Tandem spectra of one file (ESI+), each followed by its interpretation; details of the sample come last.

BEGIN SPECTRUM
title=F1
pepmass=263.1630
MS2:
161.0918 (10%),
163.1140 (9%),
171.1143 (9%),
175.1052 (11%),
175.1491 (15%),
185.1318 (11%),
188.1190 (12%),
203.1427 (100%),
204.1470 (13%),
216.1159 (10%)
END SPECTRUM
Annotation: Ion C16H23O3+, likely [M+H]+ of C16H22O3; structure open. Retention 5.0 min.
Peak assignments: 175.1491 = C13H19+ loss of C3H4O3; 185.1318 = C14H17+ loss of C2H6O3; 203.1427 = C14H19O+ loss of C2H4O2

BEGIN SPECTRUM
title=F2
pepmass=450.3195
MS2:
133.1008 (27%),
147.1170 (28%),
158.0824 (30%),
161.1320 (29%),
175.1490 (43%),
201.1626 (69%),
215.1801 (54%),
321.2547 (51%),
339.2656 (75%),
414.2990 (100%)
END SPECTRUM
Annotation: [M+H]+ of C26H43NO5, probably Glycoursodeoxycholic acid, CC(CCC(=O)NCC(=O)O)C1CCC2C3C(O)CC4CC(O)CCC4(C)C3CCC12C. Retention 5.0 min.
Chance of each structure for C26H43NO5 [M+H]+: 0.83 Glycoursodeoxycholic acid, CC(CCC(=O)NCC(=O)O)C1CCC2C3C(O)CC4CC(O)CCC4(C)C3CCC12C; 0.03 glycodeoxycholic acid, CC(CCC(=O)NCC(=O)O)C1CCC2C3CCC4CC(O)CCC4(C)C3CC(O)C12C; 0.14 not listed
Peak assignments: 133.1008 = C10H13+; 147.1170 = C11H15+; 158.0824 = C7H12NO3+ from *C(C)CCC(=O)NCC(=O)O; 161.1320 = C12H17+; 175.1490 = C13H19+; 201.1626 = C15H21+; 215.1801 = C16H23+; 321.2547 = C24H33+; 339.2656 = C24H35O+; 414.2990 = C26H40NO3+ loss of 2 H2O

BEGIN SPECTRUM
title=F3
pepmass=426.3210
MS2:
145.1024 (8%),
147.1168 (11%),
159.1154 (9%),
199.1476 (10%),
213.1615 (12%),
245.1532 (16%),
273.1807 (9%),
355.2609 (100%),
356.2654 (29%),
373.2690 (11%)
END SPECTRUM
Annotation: [M+NH4]+ of C24H40O5; probably cholic acid, CC(CCC(=O)O)C1CCC2C3C(O)CC4CC(O)CCC4(C)C3CC(O)C12C or a near isomer. Class: Steroids and steroid derivatives. This scan alone may not settle the call. Retention 5.0 min.
Chance of each structure for C24H40O5 [M+NH4]+: 0.16 cholic acid, CC(CCC(=O)O)C1CCC2C3C(O)CC4CC(O)CCC4(C)C3CC(O)C12C; 0.04 1beta,3alpha,7alpha-Trihydroxy-5beta-cholan-24-oic Acid, CC(CCC(=O)O)C1CCC2C3C(O)CC4CC(O)CC(O)C4(C)C3CCC12C; 0.03 avicholic acid, CC(CCC(=O)O)C1C(O)CC2C3C(O)CC4CC(O)CCC4(C)C3CCC21C; 0.03 CC(CCC(=O)O)C1CC(O)C2C3CCC4CC(O)CCC4(C)C3C(O)CC12C; 0.74 not listed
Peak assignments: 145.1024 = C11H13+; 147.1168 = C11H15+; 159.1154 = C12H15+; 199.1476 = C15H19+; 355.2609 = C24H35O2+ loss of H9NO3

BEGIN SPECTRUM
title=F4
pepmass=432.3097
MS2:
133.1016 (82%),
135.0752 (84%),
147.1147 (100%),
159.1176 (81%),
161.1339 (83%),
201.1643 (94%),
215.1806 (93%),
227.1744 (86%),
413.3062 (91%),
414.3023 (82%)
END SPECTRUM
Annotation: The ion is C26H42NO4+. Retention 5.0 min.
Peak assignments: 133.1016 = C10H13+; 159.1176 = C12H15+; 161.1339 = C12H17+; 201.1643 = C15H21+; 215.1806 = C16H23+; 414.3023 = C26H40NO3+ loss of H2O

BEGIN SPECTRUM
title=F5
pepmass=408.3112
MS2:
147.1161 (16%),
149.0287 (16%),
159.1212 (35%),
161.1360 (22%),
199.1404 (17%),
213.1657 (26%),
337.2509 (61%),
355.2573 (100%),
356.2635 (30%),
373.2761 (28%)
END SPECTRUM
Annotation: Ion C24H42NO4+, likely [M+NH4]+ of C24H38O4; structure open. Some main peaks are unassigned, so the spectrum may be mixed. Retention 5.3 min.

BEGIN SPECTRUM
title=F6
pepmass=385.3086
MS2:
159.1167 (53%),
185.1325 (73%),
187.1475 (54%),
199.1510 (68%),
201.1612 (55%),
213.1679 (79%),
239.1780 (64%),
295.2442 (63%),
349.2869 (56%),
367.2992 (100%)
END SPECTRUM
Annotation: Ion C26H41O2+, likely [M+H-2H2O]+ of C26H44O4; structure open. Retention 5.8 min.
Chance of each structure for C26H44O4 [M+H-2H2O]+: 0.46 CCC(=O)CCC(C)C1CCC2C3C(O)CC4CC(O)CCC4(C)C3CC(O)C12C; 0.05 CC(=O)CCC(C)C1CCC2C3C(O)CC4(C)CC(O)CCC4(C)C3CC(O)C12C; 0.49 not listed
Peak assignments: 159.1167 = C12H15+; 185.1325 = C14H17+; 187.1475 = C14H19+; 239.1780 = C18H23+; 295.2442 = C22H31+ loss of C4H10O2; 349.2869 = C26H37+ loss of 2 H2O; 367.2992 = C26H39O+ loss of H2O

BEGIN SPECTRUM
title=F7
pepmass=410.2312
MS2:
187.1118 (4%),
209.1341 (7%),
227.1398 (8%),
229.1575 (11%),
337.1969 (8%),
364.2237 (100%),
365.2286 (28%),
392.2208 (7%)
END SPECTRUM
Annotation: Ion formula probably C25H32NO4+. Retention 5.9 min.
Peak assignments: 187.1118 = C13H15O+; 209.1341 = C16H17+; 229.1575 = C16H21O+; 364.2237 = C24H30NO2+ loss of CH2O2; 392.2208 = C25H30NO3+ loss of H2O

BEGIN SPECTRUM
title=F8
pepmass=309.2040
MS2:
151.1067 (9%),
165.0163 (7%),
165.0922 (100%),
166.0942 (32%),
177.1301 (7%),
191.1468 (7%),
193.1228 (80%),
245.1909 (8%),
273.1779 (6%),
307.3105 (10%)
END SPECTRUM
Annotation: Ion C18H29O4+, likely [M+H]+ of C18H28O4; structure open. This scan alone may not settle the call. Retention 6.0 min.
Peak assignments: 165.0922 = C10H13O2+; 193.1228 = C12H17O2+; 245.1909 = C17H25O+ loss of CH2O2 + H2O

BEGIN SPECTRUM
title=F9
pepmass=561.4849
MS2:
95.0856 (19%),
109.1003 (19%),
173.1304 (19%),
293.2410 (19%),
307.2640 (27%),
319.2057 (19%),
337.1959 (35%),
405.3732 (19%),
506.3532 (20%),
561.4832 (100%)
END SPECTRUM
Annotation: The ion is C36H65O4+. This scan alone may not settle the call. Some main peaks are unassigned, so the spectrum may be mixed. Retention 6.3 min.

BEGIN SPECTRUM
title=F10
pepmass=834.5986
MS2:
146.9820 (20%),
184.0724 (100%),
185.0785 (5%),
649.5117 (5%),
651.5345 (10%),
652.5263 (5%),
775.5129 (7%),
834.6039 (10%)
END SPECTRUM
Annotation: Ion C48H85NO8P+, likely [M+H]+ of C48H84NO8P; structure open. Retention 6.4 min.
Peak assignments: 184.0724 = C5H15NO4P+; 649.5117 = C36H74O7P+; 834.6039 = C48H85NO8P+ (precursor)

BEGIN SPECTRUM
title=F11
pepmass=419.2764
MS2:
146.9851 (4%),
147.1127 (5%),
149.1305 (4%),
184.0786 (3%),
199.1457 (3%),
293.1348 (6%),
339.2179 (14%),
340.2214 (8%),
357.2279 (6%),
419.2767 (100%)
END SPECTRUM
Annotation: Ion formula probably C25H39O5+. This scan alone may not settle the call. Retention 6.5 min.

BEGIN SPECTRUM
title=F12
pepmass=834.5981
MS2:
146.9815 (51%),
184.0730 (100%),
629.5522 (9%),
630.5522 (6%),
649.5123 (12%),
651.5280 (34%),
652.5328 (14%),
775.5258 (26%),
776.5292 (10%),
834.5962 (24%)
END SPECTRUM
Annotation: A weak lead: PC 40:6, C48H84NO8P, [M+H]+. This scan alone may not settle the call. Retention 6.9 min.
Peak assignments: 184.0730 = C5H15NO4P+; 629.5522 = C41H73O4+; 649.5123 = C36H74O7P+; 775.5258 = C45H76O8P+ loss of C3H9N; 834.5962 = C48H85NO8P+ (precursor)

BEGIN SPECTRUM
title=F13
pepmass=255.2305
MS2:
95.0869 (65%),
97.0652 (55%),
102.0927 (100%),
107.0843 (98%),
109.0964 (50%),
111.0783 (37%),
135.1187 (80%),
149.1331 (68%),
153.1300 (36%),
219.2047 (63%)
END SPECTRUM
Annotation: The ion is C16H31O2+. This scan alone may not settle the call. Some main peaks are unassigned, so the spectrum may be mixed. Retention 7.1 min.

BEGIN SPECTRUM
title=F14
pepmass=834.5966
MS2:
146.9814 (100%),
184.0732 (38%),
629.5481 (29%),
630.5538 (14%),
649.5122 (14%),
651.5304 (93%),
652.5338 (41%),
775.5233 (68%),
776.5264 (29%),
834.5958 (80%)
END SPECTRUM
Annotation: Ion formula probably C46H86NNaO8P+. Retention 8.0 min.
Peak assignments: 146.9814 = C2H5NaO4P+; 775.5233 = C43H77NaO8P+ loss of C3H9N; 834.5958 = C46H86NNaO8P+ (precursor)

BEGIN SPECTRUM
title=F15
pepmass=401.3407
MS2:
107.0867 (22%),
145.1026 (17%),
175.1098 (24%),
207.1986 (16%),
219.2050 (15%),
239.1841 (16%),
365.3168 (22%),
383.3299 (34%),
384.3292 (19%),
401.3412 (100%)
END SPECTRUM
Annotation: The ion is C27H45O2+. Retention 8.1 min.

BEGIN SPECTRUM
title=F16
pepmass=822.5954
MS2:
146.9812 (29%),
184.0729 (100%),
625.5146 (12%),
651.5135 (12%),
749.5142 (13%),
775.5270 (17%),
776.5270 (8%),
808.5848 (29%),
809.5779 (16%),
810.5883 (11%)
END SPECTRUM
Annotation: Ion formula probably C47H85NO8P+. Retention 8.1 min.
Peak assignments: 184.0729 = C5H15NO4P+; 749.5142 = C43H74O8P+ loss of C4H11N; 808.5848 = C46H83NO8P+ loss of CH2

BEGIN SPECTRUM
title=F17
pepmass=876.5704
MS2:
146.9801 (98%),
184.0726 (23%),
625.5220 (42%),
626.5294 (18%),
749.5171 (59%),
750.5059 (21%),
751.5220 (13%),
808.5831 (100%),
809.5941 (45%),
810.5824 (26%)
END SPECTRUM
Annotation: Ion formula probably C47H84NNaO10P+. Another ion of the same compound would help confirm this. Retention 8.1 min.

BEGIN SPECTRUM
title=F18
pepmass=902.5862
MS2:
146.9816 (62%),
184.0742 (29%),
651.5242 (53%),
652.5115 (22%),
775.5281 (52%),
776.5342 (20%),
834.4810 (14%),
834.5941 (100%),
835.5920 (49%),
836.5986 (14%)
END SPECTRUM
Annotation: Ion formula probably C49H86NNaO10P+. Another ion of the same compound would help confirm this. Retention 8.3 min.
Peak assignments: 146.9816 = C2H5NaO4P+

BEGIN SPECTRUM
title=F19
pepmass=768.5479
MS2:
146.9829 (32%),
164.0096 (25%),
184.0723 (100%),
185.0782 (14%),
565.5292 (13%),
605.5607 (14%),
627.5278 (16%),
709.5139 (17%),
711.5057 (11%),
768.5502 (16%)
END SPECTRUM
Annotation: Ion formula probably C43H79NO8P+. Class: Glycerophospholipids. Retention 8.4 min.
Peak assignments: 146.9829 = C4H4O4P+; 164.0096 = C4H7NO4P+; 184.0723 = C5H15NO4P+; 565.5292 = C40H69O+; 709.5139 = C41H74O7P+ loss of C2H5NO; 768.5502 = C43H79NO8P+ (precursor)

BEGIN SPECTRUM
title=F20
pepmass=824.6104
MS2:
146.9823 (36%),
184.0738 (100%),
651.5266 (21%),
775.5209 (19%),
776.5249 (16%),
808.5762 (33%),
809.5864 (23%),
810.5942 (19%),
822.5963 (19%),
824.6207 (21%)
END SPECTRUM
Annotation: Ion C47H87NO8P+, likely [M+H]+ of C47H86NO8P; structure open. Retention 8.5 min.
Peak assignments: 184.0738 = C5H15NO4P+; 651.5266 = C36H76O7P+; 810.5942 = C46H85NO8P+ loss of CH2; 824.6207 = C47H87NO8P+ (precursor)

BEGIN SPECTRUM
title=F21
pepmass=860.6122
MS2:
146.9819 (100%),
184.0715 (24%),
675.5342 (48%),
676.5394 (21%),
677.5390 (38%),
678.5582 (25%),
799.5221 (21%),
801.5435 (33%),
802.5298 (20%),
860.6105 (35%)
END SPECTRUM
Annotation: Ion formula probably C50H87NO8P+. Class: Glycerophospholipids. Retention 8.6 min.
Peak assignments: 801.5435 = C47H78O8P+ loss of C3H9N; 860.6105 = C50H87NO8P+ (precursor)

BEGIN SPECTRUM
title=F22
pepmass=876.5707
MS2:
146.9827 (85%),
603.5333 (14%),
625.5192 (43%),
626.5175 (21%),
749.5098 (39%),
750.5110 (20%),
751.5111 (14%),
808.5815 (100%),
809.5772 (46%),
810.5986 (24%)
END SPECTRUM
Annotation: Ion formula probably C47H84NNaO10P+. Another ion of the same compound would help confirm this. Retention 8.6 min.

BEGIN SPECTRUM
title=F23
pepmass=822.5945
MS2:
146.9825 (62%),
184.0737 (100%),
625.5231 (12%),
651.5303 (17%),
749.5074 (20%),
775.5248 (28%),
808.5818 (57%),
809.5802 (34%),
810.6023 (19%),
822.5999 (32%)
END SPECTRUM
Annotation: Ion formula probably C47H85NO8P+. Retention 8.7 min.
Peak assignments: 184.0737 = C5H15NO4P+; 625.5231 = C41H69O4+; 749.5074 = C43H74O8P+ loss of C4H11N; 808.5818 = C46H83NO8P+ loss of CH2; 822.5999 = C47H85NO8P+ (precursor)

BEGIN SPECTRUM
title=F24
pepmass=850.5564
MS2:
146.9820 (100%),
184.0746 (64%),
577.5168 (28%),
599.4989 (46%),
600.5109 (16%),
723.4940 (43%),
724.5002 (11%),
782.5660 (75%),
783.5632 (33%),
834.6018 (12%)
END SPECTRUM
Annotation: Ion formula probably C45H82NNaO10P+. Another ion of the same compound would help confirm this. Retention 8.7 min.
Peak assignments: 146.9820 = C2H5NaO4P+

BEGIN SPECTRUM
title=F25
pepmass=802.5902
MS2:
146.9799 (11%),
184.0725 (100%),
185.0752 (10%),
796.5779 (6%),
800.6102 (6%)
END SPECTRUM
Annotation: Likely the lipid PC 36:2;O (C44H84NO9P, [M+H]+). This scan alone may not settle the call. Retention 8.7 min.
Peak assignments: 184.0725 = C5H15NO4P+

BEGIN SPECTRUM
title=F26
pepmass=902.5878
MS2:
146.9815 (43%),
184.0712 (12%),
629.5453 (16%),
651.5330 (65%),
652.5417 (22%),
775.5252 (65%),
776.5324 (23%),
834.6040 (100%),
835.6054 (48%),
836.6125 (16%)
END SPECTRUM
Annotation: Ion formula probably C49H86NNaO10P+. Another ion of the same compound would help confirm this. Retention 8.8 min.
Peak assignments: 146.9815 = C2H5NaO4P+

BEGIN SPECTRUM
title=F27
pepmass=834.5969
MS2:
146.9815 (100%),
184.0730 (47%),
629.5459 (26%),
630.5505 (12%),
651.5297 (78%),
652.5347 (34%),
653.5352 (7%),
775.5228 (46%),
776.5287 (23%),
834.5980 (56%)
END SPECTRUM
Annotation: Ion formula probably C46H86NNaO8P+. Retention 9.0 min.
Peak assignments: 146.9815 = C2H5NaO4P+; 775.5228 = C43H77NaO8P+ loss of C3H9N; 834.5980 = C46H86NNaO8P+ (precursor)

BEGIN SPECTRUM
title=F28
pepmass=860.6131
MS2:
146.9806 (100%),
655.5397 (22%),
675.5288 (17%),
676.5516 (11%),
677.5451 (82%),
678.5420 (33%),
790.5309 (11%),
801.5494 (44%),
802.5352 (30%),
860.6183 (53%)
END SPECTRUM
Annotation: Ion formula probably C50H87NO8P+. Retention 9.1 min.
Peak assignments: 655.5397 = C39H76O5P+; 790.5309 = C45H77NO8P+ loss of C5H10; 801.5494 = C47H78O8P+ loss of C3H9N; 802.5352 = C46H77NO8P+ loss of C4H10; 860.6183 = C50H87NO8P+ (precursor)

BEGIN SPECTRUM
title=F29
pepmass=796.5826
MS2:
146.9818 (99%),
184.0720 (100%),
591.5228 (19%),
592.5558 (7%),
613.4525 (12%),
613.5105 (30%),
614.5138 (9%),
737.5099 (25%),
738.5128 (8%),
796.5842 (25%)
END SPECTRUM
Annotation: Ion formula probably C45H83NO8P+. Retention 9.1 min.
Peak assignments: 184.0720 = C5H15NO4P+; 737.5099 = C42H74O8P+ loss of C3H9N; 796.5842 = C45H83NO8P+ (precursor)

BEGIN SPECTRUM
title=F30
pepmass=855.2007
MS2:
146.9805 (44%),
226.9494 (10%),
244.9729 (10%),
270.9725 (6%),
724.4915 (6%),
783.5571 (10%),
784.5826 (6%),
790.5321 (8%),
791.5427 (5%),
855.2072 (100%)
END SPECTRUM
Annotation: Ion formula probably C42H40NaO18+. This scan alone may not settle the call. Retention 9.3 min.

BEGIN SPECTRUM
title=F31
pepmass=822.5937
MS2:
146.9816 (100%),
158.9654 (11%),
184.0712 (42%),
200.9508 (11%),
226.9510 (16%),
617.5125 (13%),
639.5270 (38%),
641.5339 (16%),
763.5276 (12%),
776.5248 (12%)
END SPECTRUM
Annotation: Ion formula probably C47H85NO8P+. This scan alone may not settle the call. Some main peaks are unassigned, so the spectrum may be mixed. Retention 9.3 min.

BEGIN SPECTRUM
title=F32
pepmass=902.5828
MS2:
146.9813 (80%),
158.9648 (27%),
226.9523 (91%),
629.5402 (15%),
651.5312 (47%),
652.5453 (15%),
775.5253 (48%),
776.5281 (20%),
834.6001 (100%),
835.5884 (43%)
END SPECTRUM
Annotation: Ion formula probably C49H86NNaO10P+. Another ion of the same compound would help confirm this. Retention 9.4 min.
Peak assignments: 146.9813 = C2H5NaO4P+

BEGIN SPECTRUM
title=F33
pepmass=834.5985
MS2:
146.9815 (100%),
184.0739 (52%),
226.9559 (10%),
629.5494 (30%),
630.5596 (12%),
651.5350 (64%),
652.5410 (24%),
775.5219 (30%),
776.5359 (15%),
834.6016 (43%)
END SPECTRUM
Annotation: Ion formula probably C46H86NNaO8P+. Retention 9.6 min.
Peak assignments: 146.9815 = C2H5NaO4P+; 775.5219 = C43H77NaO8P+ loss of C3H9N; 834.6016 = C46H86NNaO8P+ (precursor)

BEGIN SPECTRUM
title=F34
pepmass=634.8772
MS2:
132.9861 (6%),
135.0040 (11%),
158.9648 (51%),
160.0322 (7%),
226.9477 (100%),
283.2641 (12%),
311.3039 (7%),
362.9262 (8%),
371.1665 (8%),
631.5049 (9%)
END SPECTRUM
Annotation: Likely inorganic or metal-containing ion. This scan alone may not settle the call. Retention 9.7 min.

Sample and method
Source given for the study: animalia
Instrument: maXis
Preparation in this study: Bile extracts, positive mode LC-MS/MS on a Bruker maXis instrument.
Method: positive mode LC-MS/MS, maXis
Material: bile
Project: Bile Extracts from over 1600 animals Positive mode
